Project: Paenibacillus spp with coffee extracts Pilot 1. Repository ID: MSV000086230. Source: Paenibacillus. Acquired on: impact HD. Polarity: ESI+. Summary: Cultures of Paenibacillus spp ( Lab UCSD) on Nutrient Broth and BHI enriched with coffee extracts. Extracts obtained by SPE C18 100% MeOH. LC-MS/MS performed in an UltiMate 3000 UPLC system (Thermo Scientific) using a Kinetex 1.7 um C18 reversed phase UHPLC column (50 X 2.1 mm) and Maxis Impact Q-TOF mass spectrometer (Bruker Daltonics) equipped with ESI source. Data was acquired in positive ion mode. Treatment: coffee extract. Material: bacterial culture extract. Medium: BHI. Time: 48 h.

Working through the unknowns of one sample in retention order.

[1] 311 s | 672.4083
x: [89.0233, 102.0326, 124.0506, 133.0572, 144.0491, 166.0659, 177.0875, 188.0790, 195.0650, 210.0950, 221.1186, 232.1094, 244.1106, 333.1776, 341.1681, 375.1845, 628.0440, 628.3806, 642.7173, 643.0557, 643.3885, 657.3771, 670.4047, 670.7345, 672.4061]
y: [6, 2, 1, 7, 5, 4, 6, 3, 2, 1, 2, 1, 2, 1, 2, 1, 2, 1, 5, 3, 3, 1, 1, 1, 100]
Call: By mass alone: 166.0659 C12H8N+, 124.0506 C5H6N3O+, 89.0233 C3H5O3+. Formula: undetermined. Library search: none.

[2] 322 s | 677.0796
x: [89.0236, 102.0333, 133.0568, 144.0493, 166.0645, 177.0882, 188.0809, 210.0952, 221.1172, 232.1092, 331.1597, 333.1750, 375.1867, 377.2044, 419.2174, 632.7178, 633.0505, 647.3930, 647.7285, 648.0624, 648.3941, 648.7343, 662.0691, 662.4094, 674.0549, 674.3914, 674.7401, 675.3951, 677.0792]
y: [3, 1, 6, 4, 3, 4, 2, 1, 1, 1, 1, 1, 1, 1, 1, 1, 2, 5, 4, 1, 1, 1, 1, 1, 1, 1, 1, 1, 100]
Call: By mass alone: 102.0333 C7H4N+, 89.0236 C3H5O3+. Formula: undetermined. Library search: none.

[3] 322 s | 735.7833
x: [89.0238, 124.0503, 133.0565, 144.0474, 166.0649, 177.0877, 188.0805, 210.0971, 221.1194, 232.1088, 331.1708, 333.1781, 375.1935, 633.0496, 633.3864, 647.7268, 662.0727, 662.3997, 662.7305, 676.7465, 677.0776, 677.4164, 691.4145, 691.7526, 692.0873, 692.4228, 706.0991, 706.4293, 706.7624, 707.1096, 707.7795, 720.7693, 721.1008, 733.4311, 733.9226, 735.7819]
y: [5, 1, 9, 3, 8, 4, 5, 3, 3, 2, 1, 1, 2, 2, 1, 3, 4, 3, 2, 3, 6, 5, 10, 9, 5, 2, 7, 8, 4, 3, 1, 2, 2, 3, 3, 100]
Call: By mass alone: 124.0503 C5H6N3O+, 89.0238 C3H5O3+. Formula: undetermined. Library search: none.

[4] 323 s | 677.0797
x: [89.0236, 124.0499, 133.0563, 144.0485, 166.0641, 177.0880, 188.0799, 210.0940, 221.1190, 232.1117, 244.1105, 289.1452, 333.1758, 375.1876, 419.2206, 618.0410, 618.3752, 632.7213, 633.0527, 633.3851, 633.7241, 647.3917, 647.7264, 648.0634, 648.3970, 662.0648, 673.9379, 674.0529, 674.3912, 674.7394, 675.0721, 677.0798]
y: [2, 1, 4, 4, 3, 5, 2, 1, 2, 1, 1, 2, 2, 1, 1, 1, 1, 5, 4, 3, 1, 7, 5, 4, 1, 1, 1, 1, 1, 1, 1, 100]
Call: By mass alone: 124.0499 C5H6N3O+, 89.0236 C3H5O3+. Formula: undetermined. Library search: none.

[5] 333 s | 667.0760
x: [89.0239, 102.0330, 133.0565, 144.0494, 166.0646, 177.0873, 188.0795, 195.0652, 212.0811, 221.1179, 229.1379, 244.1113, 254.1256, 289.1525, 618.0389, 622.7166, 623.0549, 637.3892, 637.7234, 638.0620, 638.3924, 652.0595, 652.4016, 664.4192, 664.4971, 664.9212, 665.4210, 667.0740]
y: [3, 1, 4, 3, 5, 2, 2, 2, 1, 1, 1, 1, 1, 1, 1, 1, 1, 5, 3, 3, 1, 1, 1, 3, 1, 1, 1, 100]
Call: By mass alone: 102.0330 C7H4N+, 89.0239 C3H5O3+. Formula: undetermined. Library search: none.

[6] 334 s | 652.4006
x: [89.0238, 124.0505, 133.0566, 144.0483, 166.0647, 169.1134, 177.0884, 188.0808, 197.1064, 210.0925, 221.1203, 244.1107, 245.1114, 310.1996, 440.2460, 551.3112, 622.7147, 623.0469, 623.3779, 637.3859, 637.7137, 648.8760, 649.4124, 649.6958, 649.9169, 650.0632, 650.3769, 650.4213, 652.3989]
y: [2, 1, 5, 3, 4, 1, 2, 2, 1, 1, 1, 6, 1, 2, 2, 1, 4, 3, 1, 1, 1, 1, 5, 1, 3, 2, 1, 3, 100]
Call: By mass alone: 124.0505 C5H6N3O+, 89.0238 C3H5O3+. Formula: undetermined. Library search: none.

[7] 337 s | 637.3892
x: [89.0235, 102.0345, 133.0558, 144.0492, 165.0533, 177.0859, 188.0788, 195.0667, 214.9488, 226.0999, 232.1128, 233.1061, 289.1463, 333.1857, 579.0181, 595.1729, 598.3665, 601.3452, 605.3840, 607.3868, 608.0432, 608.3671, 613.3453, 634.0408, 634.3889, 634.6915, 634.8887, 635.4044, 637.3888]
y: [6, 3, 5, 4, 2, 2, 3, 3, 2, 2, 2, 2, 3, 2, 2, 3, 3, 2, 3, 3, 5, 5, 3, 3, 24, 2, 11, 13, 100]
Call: By mass alone: 102.0345 C7H4N+, 89.0235 C3H5O3+. Formula: undetermined. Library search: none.

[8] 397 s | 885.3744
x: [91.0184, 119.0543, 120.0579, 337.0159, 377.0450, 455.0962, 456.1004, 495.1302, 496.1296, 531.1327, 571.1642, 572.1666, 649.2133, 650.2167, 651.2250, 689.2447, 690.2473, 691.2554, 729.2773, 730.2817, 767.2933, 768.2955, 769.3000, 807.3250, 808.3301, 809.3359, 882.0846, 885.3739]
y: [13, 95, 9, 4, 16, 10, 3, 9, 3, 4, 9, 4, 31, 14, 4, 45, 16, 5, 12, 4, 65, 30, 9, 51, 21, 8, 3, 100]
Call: Tentative composition C42H61O20+. Another ion of the same compound would help confirm this. Estimated probability 0.66.
Peak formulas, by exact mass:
  885.3739 C42H61O20+ precursor
  807.3250 C36H55O20+
  649.2133 C31H37O15+
  571.1642 C25H31O15+
  531.1327 C22H27O15+
  455.0962 C23H19O10+

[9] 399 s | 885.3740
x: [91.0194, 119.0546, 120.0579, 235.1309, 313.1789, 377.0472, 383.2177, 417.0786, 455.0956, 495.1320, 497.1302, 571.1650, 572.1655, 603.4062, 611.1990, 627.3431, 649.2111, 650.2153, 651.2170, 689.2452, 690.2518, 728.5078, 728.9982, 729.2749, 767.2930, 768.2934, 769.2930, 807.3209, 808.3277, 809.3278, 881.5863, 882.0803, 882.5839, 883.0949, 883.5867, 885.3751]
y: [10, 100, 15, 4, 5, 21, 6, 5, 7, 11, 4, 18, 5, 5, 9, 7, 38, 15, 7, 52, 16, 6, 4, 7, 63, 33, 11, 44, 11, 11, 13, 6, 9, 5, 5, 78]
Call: Tentative composition C42H61O20+. Another ion of the same compound would help confirm this.

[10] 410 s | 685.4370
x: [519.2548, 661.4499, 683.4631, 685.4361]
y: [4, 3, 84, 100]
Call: Tentative composition C42H63NaO4P+. Another ion of the same compound would help confirm this.

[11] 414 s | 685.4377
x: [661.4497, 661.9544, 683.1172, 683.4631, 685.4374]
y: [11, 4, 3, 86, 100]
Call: Tentative composition C42H63NaO4P+. Another ion of the same compound would help confirm this.

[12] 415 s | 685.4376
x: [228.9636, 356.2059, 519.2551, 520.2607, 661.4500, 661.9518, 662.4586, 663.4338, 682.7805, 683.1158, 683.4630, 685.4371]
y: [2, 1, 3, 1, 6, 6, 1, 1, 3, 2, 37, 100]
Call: Tentative composition C42H63NaO4P+. Another ion of the same compound would help confirm this.

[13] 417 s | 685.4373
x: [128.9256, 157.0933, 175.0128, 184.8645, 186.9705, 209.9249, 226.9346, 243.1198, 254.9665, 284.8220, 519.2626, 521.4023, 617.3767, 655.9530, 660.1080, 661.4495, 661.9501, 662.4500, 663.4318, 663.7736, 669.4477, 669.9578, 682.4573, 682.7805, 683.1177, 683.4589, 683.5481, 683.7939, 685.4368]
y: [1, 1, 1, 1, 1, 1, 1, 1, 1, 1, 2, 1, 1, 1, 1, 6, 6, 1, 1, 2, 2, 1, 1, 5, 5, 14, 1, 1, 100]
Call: Tentative composition C42H63NaO4P+. Another ion of the same compound would help confirm this.

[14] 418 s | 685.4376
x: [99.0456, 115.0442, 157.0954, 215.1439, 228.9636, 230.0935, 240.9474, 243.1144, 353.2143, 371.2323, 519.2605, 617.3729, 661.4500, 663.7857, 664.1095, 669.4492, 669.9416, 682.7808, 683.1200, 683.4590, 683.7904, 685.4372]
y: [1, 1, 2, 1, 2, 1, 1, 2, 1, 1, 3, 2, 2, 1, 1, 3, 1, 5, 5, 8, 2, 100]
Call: Tentative composition C42H63NaO4P+. Another ion of the same compound would help confirm this.

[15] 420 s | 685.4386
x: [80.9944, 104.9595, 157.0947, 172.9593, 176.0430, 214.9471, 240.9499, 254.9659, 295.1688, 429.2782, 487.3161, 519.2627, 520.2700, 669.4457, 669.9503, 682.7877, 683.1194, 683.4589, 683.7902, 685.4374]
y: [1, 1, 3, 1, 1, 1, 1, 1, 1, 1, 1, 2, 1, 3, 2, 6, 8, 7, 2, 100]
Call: The ion is C42H63NaO4P+. Another ion of the same compound would help confirm this.
